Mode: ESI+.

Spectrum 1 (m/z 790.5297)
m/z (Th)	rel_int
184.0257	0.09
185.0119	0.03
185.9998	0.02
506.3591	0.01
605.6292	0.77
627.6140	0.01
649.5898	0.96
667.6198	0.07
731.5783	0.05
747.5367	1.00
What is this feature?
Best ion formula, uncertain: C43H78NNaO8P+. This scan alone may not settle the call. Some main peaks are unassigned, so the spectrum may be mixed. tR 57.0 min.

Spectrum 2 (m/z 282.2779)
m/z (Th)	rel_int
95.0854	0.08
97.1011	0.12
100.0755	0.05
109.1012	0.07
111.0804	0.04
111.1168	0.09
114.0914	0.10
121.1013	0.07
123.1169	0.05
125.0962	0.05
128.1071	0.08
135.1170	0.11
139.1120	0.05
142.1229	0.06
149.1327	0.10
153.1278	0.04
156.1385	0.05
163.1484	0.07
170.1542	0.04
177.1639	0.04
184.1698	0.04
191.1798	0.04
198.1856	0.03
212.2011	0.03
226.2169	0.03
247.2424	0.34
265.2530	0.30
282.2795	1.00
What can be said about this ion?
A weak lead: FA 18:1 amide, C18H35NO, [M+H]+. tR 57.0 min.
Peaks:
  m/z 95.0854 C7H11+
  m/z 97.1011 C7H13+
  m/z 100.0755 C5H10NO+
  m/z 109.1012 C8H13+
  m/z 111.0804 C7H11O+
  m/z 111.1168 C8H15+
  m/z 114.0914 C6H12NO+
  m/z 121.1013 C9H13+
  m/z 123.1169 C9H15+
  m/z 125.0962 C8H13O+
  m/z 128.1071 C7H14NO+
  m/z 135.1170 C10H15+
  m/z 139.1120 C9H15O+
  m/z 142.1229 C8H16NO+
  m/z 149.1327 C11H17+
  m/z 153.1278 C10H17O+
  m/z 156.1385 C9H18NO+
  m/z 170.1542 C10H20NO+
  m/z 184.1698 C11H22NO+ loss of C7H14
  m/z 198.1856 C12H24NO+ loss of C6H12
  m/z 212.2011 C13H26NO+ loss of C5H10
  m/z 226.2169 C14H28NO+ loss of C4H8
  m/z 247.2424 C18H31+ loss of H2O + NH3
  m/z 265.2530 C18H33O+ loss of NH3
  m/z 282.2795 C18H36NO+ (precursor)

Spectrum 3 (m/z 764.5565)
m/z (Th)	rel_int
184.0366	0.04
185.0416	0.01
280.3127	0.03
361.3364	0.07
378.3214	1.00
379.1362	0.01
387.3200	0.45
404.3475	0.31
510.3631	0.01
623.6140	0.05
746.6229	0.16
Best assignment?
Best ion formula, uncertain: C44H79NO7P+. This scan alone may not settle the call. tR 57.2 min.

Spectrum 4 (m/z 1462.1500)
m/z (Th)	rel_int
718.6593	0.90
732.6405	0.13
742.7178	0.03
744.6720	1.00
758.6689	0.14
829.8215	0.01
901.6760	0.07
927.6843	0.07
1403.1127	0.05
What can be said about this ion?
Composition C80H164N2NaO14P2+; not identified further. This ion alone may not settle the call. Some main peaks are unassigned, so the spectrum may be mixed. tR 57.2 min.

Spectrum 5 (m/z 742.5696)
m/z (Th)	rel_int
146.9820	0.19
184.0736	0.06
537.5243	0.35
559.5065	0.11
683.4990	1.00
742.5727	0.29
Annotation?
Likely formula C40H82NO7P ([M+Na]+, ion C40H82NNaO7P+). Class: Glycerophospholipids. tR 57.3 min.
Peaks:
  m/z 146.9820 C2H5NaO4P+
  m/z 537.5243 C35H69O3+
  m/z 683.4990 C37H73NaO7P+ loss of C3H9N
  m/z 742.5727 C40H82NNaO7P+ (precursor)

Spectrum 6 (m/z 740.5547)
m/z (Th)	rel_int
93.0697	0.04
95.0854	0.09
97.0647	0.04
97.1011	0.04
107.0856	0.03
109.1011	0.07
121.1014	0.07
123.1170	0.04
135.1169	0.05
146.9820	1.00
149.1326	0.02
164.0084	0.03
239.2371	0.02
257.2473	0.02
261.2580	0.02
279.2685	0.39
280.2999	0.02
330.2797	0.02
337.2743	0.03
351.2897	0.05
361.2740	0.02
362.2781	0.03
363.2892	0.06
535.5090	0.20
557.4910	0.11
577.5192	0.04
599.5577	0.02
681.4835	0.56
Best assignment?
Likely formula C40H80NO7P ([M+Na]+, ion C40H80NNaO7P+). Class: Glycerophospholipids. tR 57.3 min.
Peaks:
  m/z 93.0697 C7H9+
  m/z 95.0854 C7H11+
  m/z 97.0647 C6H9O+
  m/z 97.1011 C7H13+
  m/z 109.1011 C8H13+
  m/z 121.1014 C9H13+
  m/z 135.1169 C10H15+
  m/z 146.9820 C2H5NaO4P+
  m/z 279.2685 C19H35O+
  m/z 351.2897 C22H39O3+
  m/z 363.2892 C23H39O3+
  m/z 681.4835 C37H71NaO7P+ loss of C3H9N

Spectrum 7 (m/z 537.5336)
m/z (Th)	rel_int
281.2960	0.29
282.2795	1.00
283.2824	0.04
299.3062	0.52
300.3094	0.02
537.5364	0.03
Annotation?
Tentatively N-[2-(hexadecanoylamino)ethyl]hexadecanamide, CCCCCCCCCCCCCCCC(=O)NCCNC(=O)CCCCCCCCCCCCCCC or a related isomer (C34H68N2O2, [M+H]+). Class: Fatty Acyls. tR 57.4 min.
Peaks:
  m/z 281.2960 C18H37N2+
  m/z 282.2795 C18H36NO+
  m/z 299.3062 C18H39N2O+
  m/z 537.5364 C34H69N2O2+ (precursor)
Chance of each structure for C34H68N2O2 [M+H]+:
  N-[2-(hexadecanoylamino)ethyl]hexadecanamide, CCCCCCCCCCCCCCCC(=O)NCCNC(=O)CCCCCCCCCCCCCCC: 0.68
  not listed: 0.32

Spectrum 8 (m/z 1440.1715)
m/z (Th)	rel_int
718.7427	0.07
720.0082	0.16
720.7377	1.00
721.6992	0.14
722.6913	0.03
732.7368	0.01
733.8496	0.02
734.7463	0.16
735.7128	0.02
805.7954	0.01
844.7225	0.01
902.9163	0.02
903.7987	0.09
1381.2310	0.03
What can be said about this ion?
Best ion formula, uncertain: C80H165N2O14P2+. This ion alone may not settle the call. Some main peaks are unassigned, so the spectrum may be mixed. tR 57.4 min.

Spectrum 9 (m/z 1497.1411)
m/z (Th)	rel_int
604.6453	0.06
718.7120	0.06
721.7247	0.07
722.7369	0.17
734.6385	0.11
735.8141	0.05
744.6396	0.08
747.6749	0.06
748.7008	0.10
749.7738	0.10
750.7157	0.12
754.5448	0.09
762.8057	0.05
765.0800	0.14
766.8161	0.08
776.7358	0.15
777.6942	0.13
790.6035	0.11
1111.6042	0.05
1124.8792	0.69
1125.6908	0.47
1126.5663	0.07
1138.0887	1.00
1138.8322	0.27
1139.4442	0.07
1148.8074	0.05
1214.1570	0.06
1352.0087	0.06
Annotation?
Best ion formula, uncertain: C82H164NO17P2+. tR 57.5 min.

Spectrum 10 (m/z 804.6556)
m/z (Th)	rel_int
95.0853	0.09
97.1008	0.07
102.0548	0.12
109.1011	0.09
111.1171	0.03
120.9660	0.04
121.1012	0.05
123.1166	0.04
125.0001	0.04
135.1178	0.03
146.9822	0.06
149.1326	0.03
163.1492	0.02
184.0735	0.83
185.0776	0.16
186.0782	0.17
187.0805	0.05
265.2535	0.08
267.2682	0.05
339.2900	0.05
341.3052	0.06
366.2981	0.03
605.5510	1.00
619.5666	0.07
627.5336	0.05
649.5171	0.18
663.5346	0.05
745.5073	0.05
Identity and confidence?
Fragments with one fitting formula: 121.1012 C9H13+, 109.1011 C8H13+, 102.0548 C4H8NO2+, 97.1008 C7H13+, 95.0853 C7H11+. tR 57.6 min.

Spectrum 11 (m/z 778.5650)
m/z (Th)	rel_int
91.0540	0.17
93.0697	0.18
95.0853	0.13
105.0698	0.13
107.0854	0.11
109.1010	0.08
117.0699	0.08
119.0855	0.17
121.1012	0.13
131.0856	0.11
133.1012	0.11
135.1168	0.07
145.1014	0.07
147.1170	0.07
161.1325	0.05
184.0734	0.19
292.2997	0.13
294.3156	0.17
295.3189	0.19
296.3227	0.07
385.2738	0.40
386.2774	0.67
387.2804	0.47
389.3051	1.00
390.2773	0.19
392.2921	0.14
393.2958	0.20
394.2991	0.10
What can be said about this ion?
Fragments with one fitting formula: 161.1325 C12H17+, 147.1170 C11H15+, 145.1014 C11H13+, 135.1168 C10H15+, 133.1012 C10H13+, 131.0856 C10H11+, 121.1012 C9H13+, 119.0855 C9H11+, 117.0699 C9H9+, 109.1010 C8H13+, 107.0854 C8H11+, 105.0698 C8H9+, 95.0853 C7H11+, 93.0697 C7H9+, 91.0540 C7H7+. Possible markers: 91.0540 (benzyl or tropylium). tR 57.7 min.

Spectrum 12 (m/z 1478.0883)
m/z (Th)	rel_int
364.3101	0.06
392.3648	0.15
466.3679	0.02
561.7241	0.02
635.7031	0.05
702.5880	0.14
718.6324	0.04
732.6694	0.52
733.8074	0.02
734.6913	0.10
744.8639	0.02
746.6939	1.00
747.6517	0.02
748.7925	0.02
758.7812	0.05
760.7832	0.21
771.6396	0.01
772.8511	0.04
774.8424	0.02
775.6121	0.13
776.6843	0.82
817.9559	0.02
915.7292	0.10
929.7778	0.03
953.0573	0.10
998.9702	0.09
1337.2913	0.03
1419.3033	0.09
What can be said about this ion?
Best ion formula, uncertain: C82H156N2NaO14P2+. This ion alone may not settle the call. Some main peaks are unassigned, so the spectrum may be mixed. tR 57.7 min.

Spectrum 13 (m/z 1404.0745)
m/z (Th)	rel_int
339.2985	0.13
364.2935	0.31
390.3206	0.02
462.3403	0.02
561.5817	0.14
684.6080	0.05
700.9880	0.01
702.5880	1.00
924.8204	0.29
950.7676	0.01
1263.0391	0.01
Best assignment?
Composition C78H153N2O14P2+; not identified further. This ion alone may not settle the call. Some main peaks are unassigned, so the spectrum may be mixed. tR 57.8 min.

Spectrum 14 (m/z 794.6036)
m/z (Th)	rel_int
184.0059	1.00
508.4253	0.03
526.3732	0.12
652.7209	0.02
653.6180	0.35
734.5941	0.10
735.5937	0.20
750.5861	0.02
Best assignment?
Best ion formula, uncertain: C46H85NO7P+. This scan alone may not settle the call. tR 57.8 min.

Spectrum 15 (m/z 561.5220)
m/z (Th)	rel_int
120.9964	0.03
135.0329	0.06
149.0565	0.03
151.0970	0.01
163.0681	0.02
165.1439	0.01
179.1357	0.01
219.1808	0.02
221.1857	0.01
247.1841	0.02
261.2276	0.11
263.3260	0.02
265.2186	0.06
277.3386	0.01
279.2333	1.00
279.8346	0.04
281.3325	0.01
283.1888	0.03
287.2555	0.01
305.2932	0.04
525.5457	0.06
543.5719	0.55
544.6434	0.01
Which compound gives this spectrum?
Likely formula C37H68O3 ([M+H]+, ion C37H69O3+). This scan alone may not settle the call. tR 57.8 min.
Peaks:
  m/z 279.2333 C18H31O2+

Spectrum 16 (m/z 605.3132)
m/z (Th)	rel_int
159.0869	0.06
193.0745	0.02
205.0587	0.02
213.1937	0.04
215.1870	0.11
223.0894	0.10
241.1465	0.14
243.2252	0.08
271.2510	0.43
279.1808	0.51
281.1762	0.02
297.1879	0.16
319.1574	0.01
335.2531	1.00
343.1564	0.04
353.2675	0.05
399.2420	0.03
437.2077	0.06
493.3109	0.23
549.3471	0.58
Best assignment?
Composition C33H51O6P2+; not identified further. This scan alone may not settle the call. tR 58.0 min.

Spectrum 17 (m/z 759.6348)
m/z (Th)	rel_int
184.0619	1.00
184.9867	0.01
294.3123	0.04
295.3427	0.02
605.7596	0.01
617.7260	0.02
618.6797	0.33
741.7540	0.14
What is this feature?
Probably PE-Cer 41:1;O2, C43H87N2O6P, as [M+H]+. This scan alone may not settle the call. tR 58.0 min.

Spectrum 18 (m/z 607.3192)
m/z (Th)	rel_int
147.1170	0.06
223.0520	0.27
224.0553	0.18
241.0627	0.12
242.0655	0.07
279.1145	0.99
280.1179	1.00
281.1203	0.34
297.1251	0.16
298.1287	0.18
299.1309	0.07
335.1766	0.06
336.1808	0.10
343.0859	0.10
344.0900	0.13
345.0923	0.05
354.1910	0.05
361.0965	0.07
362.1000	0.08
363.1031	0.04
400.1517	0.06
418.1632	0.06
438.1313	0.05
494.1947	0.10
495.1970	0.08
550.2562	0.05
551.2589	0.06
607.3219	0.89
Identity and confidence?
Best ion formula, uncertain: C33H51O6P2+. What was isolated is the M+2 isotope of that ion. tR 58.1 min.

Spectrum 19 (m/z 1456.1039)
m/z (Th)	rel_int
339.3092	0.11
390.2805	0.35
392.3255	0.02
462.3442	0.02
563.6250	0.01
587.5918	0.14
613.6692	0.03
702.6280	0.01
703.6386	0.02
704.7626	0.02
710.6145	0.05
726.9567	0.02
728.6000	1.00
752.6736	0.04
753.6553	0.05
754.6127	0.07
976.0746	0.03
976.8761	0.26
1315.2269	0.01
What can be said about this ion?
Best ion formula, uncertain: C82H157N2O14P2+. This ion alone may not settle the call. Some main peaks are unassigned, so the spectrum may be mixed. tR 58.1 min.

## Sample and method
Source: Homo sapiens
Acquired on: LTQ Orbitrap Velos
Study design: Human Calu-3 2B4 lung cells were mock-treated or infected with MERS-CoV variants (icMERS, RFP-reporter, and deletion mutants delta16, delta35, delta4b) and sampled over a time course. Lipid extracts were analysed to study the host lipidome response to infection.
Run details: time: 7 hours; material: Calu-3 2B4 cells; method: lipidomics, positive mode; treatment: MERS-CoV delta16 mutant infection
Title: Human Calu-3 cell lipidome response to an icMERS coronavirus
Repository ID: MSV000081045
